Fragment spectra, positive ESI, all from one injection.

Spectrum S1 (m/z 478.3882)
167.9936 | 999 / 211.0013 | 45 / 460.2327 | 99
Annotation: Best ion formula, uncertain: C29H52NO4+. A better scan would help confirm this. Some main peaks are unassigned, so the spectrum may be mixed. RT 31.2 min.

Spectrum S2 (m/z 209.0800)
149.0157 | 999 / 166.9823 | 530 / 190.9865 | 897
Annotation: Best ion formula, uncertain: C11H13O4+. A better scan would help confirm this. Some main peaks are unassigned, so the spectrum may be mixed. RT 31.2 min.

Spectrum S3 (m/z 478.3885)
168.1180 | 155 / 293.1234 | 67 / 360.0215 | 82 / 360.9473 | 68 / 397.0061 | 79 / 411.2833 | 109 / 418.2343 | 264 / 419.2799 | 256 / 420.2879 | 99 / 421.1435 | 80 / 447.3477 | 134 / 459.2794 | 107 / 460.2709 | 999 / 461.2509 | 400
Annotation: Best ion formula, uncertain: C29H52NO4+. Some main peaks are unassigned, so the spectrum may be mixed. RT 31.4 min.

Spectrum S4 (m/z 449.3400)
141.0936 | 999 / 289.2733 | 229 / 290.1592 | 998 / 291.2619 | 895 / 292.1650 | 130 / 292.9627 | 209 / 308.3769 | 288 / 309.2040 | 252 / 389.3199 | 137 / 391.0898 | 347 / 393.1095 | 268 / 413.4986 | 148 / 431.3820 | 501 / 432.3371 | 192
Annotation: Neutral losses: C2H4O2 to 389.3199. No confident formula. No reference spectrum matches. RT 31.4 min.

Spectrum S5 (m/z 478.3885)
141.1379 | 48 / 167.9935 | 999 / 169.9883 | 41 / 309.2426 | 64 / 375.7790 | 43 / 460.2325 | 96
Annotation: Best ion formula, uncertain: C29H52NO4+. A better scan would help confirm this. Some main peaks are unassigned, so the spectrum may be mixed. RT 31.3 min.

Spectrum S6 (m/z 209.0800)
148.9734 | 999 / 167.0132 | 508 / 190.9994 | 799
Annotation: The ion is C11H13O4+. A better scan would help confirm this. Some main peaks are unassigned, so the spectrum may be mixed. RT 31.4 min.

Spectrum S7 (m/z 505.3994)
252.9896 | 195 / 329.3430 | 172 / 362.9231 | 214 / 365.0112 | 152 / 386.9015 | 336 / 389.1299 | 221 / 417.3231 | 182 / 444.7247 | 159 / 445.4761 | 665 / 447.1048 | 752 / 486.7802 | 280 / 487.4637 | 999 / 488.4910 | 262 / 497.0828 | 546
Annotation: Best ion formula, uncertain: C30H53N2O4+. A better scan would help confirm this. Some main peaks are unassigned, so the spectrum may be mixed. RT 31.3 min.

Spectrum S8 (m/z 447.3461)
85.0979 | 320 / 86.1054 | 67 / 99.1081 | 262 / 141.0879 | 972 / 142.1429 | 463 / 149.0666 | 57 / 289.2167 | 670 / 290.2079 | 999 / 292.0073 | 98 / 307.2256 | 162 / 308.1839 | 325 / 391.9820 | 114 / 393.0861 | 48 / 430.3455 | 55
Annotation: Best ion formula, uncertain: C28H47O4+. Some main peaks are unassigned, so the spectrum may be mixed. RT 31.1 min.

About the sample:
MS platform: LTQ Velos ETD
Sample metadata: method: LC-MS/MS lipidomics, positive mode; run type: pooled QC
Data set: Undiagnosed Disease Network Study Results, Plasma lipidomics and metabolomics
